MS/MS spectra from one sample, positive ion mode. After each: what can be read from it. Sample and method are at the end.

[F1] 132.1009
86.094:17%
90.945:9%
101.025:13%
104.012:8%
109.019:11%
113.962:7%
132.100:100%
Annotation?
Best ion formula, uncertain: C6H14NO2+. This scan alone may not settle the call. RT = 204 s

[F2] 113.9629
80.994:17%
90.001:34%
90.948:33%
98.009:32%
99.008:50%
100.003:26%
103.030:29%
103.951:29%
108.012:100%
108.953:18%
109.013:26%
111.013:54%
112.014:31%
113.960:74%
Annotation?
No formula scored well. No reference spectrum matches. RT = 390 s

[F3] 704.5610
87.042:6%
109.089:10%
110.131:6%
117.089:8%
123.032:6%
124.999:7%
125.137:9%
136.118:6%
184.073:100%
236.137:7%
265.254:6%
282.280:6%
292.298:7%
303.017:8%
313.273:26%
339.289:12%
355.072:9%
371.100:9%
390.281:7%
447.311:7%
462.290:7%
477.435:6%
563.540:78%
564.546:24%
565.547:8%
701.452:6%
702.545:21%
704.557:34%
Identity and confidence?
Best ion formula, uncertain: C39H79NO7P+. Likely class: Glycerophospholipids. RT = 645 s.
Fragment ions: m/z 124.999 C2H6O4P+ | m/z 184.073 C5H15NO4P+ | m/z 282.280 C18H36NO+ | m/z 292.298 C20H38N+ | m/z 313.273 C19H37O3+ | m/z 339.289 C21H39O3+ | m/z 563.540 C37H71O3+ | m/z 704.557 precursor

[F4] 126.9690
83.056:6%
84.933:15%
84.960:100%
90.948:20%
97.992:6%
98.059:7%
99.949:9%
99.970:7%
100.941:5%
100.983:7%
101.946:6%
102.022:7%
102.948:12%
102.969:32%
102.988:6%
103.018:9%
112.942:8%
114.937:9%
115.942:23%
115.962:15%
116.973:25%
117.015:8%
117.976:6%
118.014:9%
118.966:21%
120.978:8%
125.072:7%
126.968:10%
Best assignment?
Precursor loses 2 H2O to 90.948, C2H2O to 84.960. No formula scored well. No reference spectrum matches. RT = 898 s

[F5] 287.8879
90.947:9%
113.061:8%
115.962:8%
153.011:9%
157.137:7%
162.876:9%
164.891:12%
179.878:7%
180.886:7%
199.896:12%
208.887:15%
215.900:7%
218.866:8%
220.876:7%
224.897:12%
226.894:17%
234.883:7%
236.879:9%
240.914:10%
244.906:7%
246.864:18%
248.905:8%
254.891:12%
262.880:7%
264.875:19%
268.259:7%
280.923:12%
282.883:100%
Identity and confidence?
Reads as inorganic or metal-containing ion. This scan alone may not settle the call. RT = 902 s

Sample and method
MS platform: maXis
Run type: blank
Title: CalTech murine model autism study
